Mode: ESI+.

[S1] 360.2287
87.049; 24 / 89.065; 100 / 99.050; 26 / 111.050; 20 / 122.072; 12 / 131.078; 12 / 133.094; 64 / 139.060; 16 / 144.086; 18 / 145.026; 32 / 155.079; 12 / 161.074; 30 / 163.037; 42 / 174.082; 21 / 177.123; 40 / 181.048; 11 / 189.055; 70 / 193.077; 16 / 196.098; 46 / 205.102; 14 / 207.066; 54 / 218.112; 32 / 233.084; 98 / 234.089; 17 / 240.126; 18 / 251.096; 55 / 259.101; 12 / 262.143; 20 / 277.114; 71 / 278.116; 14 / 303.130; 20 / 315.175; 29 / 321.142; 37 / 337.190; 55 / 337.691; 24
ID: Tentative composition C20H30N3O3+. A better scan would help confirm this. Some main peaks are unassigned, so the spectrum may be mixed. tR 4.0 min.

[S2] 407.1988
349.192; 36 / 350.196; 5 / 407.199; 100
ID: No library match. Ranked ion formulas (unconfirmed): C24H27N2O4+ 0.08. tR 3.5 min.

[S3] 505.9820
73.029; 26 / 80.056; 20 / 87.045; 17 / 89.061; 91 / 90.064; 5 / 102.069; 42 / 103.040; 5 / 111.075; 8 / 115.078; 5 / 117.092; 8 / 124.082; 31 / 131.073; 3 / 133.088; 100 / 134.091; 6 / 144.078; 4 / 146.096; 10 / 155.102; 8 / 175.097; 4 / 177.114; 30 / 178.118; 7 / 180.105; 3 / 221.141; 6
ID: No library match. No formula scored well. Fragments with one fitting formula: 117.092 C6H13O2+, 89.061 C4H9O2+, 87.045 C4H7O2+, 73.029 C3H5O2+. Commonly read as 89.061 (polyethylene glycol unit), though other structures fit. tR 4.6 min.

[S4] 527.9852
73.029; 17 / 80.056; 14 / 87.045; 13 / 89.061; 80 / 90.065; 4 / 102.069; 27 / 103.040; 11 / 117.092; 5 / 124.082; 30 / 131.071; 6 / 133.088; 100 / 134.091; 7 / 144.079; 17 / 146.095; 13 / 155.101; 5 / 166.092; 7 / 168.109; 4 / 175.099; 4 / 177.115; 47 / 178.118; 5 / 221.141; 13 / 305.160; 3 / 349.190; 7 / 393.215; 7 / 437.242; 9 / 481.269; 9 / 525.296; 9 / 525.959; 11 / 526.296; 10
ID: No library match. No formula scored well. Fragments with one fitting formula: 117.092 C6H13O2+, 89.061 C4H9O2+, 87.045 C4H7O2+, 73.029 C3H5O2+. Commonly read as 89.061 (polyethylene glycol unit), though other structures fit. tR 4.6 min.

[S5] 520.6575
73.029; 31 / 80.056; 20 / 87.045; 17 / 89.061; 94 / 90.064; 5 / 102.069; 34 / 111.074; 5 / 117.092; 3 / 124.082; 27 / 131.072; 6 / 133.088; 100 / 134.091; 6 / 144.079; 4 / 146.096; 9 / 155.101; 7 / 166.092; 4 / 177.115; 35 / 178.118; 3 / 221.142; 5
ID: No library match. No formula scored well. Fragments with one fitting formula: 89.061 C4H9O2+, 87.045 C4H7O2+, 73.029 C3H5O2+. Commonly read as 89.061 (polyethylene glycol unit), though other structures fit. tR 4.6 min.

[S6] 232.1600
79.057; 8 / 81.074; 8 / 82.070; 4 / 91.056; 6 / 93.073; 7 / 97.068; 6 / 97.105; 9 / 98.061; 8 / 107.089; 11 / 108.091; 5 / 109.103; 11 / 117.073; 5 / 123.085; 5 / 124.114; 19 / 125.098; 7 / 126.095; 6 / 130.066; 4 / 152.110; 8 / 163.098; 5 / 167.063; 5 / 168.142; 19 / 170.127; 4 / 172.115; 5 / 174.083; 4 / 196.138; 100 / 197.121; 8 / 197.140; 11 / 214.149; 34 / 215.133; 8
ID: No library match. No formula scored well. Precursor loses H2O to 214.149, 2 H2O to 196.138, CH2O2 + H2O to 168.142. tR 3.5 min.

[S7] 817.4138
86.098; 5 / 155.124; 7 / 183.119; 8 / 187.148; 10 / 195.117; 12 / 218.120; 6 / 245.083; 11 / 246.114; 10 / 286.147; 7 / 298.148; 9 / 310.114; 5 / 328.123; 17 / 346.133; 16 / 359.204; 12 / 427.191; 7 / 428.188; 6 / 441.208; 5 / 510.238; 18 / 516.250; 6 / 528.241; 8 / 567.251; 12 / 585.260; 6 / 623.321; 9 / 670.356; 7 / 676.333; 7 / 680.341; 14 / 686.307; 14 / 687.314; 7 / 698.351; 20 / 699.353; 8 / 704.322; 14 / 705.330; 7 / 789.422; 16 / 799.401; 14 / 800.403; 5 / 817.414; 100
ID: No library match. No formula scored well. Precursor loses H2O to 799.401, CO to 789.422. tR 3.5 min.

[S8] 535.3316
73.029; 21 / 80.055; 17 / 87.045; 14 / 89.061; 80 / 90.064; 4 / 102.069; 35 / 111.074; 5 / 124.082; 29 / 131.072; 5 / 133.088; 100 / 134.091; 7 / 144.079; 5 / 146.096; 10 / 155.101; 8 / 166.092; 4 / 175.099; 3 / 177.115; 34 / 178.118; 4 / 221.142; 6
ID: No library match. No formula scored well. Fragments with one fitting formula: 89.061 C4H9O2+, 87.045 C4H7O2+, 73.029 C3H5O2+. Commonly read as 89.061 (polyethylene glycol unit), though other structures fit. tR 4.6 min.

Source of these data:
Species: Homo sapiens
Acquired on: maXis
This injection: method: C18 RP-UHPLC, positive ESI, Bruker maXis Impact HD; extract: 90% ethanol, resuspended in 50% methanol; material: feces (swab extract)
Project: feeding study
